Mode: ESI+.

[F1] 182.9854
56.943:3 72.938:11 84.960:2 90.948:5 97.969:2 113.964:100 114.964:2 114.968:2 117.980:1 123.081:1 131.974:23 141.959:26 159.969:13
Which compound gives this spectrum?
Reads as inorganic or metal-containing ion. Retention 72 s.

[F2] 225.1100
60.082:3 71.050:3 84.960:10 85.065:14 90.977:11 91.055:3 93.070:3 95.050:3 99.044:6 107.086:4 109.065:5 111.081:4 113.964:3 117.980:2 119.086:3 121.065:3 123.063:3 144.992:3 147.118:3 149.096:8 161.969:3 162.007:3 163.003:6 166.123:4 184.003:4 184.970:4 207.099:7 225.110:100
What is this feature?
C10H18NaO4+; most likely C10H18O4 as [M+Na]+. No structure assigned. This scan alone may not settle the call. Retention 77 s.
Peaks: 225.110 precursor; 207.099 C10H16NaO3+; 149.096 C10H13O+; 121.065 C8H9O+; 119.086 C9H11+; 111.081 C7H11O+; 109.065 C7H9O+; 107.086 C8H11+; 99.044 C5H7O2+; 95.050 C6H7O+; 93.070 C7H9+; 91.055 C7H7+; 85.065 C5H9O+; 71.050 C4H7O+

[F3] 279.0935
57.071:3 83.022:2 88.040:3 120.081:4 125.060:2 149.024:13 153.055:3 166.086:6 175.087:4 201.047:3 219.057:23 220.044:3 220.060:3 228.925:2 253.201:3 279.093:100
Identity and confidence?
Losses from the precursor: C6H6 to 201.047. Fragments with one fitting formula: 153.055 C8H9O3+, 120.081 C8H10N+, 88.040 C3H6NO2+. Retention 68 s.

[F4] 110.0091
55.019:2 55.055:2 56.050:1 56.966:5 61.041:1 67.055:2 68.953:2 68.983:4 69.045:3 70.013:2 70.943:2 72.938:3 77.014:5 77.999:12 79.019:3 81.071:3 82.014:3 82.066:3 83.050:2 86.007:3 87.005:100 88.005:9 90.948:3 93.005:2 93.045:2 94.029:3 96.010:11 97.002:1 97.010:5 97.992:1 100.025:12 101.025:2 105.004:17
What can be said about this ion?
Reads as magnesium adduct ion (MgC3H4NO2+). Retention 61 s.

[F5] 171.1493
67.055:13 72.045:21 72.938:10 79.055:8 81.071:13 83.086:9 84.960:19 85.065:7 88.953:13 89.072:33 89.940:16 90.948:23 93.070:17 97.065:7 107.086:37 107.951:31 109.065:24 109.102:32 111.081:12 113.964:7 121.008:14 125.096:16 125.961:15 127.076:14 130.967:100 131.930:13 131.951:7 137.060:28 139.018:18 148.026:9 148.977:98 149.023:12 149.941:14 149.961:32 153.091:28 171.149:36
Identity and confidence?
Tentative composition C9H19N2O+. Some main peaks are unassigned, so the spectrum may be mixed. Retention 71 s.

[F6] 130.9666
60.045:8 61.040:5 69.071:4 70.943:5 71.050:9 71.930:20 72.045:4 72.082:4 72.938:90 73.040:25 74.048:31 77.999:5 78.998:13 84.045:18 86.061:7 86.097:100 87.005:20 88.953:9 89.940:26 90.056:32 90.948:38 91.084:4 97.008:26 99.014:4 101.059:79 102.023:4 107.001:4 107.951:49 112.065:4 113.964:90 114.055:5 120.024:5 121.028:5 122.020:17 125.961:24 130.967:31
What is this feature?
Reads as iron adduct ion (FeC2H5NO2+). Retention 77 s.

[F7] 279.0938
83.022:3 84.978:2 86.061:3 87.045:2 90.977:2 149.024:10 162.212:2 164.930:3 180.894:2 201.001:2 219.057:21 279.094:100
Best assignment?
Composition C18H16OP+; not identified further. Retention 78 s.

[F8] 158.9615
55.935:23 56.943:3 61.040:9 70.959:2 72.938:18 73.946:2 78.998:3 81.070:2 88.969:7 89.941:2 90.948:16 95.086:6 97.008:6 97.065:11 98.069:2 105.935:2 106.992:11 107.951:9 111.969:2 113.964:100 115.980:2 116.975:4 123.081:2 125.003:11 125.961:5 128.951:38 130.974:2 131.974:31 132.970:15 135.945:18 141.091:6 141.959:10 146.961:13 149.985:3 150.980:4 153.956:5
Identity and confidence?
Reads as inorganic or metal-containing ion. Retention 74 s.

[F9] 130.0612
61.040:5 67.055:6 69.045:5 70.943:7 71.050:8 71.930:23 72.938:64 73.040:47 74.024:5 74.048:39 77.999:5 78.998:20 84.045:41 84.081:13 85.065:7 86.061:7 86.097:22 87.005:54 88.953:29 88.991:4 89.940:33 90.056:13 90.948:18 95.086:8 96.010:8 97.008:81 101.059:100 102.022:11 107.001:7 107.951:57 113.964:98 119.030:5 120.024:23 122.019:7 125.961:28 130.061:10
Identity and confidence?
Fragments with one fitting formula: 86.061 C4H8NO+, 85.065 C5H9O+, 84.045 C4H6NO+. Retention 71 s.

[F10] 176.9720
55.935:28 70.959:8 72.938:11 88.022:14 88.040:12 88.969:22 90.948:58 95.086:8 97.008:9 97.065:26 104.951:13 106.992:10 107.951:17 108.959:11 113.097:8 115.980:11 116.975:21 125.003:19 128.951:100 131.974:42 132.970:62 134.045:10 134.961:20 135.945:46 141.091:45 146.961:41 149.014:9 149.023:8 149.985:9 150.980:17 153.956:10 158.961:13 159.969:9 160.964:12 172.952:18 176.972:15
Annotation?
Reads as inorganic or metal-containing ion. Retention 74 s.

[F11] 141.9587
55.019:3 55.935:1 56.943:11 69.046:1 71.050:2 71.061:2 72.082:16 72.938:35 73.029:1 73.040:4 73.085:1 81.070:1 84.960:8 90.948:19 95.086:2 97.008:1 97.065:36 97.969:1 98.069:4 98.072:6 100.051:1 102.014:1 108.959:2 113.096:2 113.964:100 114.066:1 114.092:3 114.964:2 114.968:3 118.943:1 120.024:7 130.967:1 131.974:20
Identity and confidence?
Reads as iron adduct ion (FeC3H4NO2+). Retention 73 s.

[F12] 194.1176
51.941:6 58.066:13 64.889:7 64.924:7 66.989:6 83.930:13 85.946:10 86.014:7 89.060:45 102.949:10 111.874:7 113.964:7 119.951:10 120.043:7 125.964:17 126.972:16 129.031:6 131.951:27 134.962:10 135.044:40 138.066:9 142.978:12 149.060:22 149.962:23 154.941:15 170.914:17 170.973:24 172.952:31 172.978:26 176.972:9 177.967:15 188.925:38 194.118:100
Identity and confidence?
C11H16NO2+; most likely C11H15NO2 as [M+H]+. No structure assigned. Some main peaks are unassigned, so the spectrum may be mixed. Retention 72 s.

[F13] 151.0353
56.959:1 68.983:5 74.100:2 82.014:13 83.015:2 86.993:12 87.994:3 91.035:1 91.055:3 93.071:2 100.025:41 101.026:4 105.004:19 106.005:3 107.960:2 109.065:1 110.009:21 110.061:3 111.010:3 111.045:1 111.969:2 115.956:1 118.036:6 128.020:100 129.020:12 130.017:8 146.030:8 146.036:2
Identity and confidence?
Reads as magnesium adduct ion (MgC5H7N2O2+). Retention 65 s.

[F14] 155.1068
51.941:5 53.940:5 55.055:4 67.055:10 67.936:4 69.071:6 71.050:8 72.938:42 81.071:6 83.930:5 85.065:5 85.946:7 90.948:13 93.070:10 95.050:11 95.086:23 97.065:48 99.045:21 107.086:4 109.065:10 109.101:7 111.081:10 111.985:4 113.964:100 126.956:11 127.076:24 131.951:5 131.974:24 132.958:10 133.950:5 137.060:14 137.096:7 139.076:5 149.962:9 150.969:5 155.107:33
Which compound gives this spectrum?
C9H15O2+; most likely C9H14O2 as [M+H]+. No structure assigned. Some main peaks are unassigned, so the spectrum may be mixed. Retention 79 s.

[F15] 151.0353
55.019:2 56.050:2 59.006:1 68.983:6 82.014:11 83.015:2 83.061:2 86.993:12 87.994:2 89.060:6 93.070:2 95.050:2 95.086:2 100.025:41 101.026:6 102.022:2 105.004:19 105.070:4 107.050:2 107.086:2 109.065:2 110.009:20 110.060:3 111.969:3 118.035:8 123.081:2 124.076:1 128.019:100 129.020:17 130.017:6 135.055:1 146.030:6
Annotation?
Reads as magnesium adduct ion (MgC5H7N2O2+). Retention 76 s.

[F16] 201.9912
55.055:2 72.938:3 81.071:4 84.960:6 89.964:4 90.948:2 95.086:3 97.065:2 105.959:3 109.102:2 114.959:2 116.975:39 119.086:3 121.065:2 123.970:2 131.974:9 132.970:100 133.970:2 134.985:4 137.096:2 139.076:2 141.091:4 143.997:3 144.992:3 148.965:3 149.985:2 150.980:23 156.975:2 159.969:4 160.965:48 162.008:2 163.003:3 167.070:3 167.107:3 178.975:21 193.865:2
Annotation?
Reads as inorganic or metal-containing ion. Retention 75 s.

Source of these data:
Study organism: Homo sapiens
Instrument: Q Exactive
Study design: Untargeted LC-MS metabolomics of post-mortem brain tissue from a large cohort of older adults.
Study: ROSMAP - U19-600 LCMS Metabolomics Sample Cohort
Tags: brain
Repository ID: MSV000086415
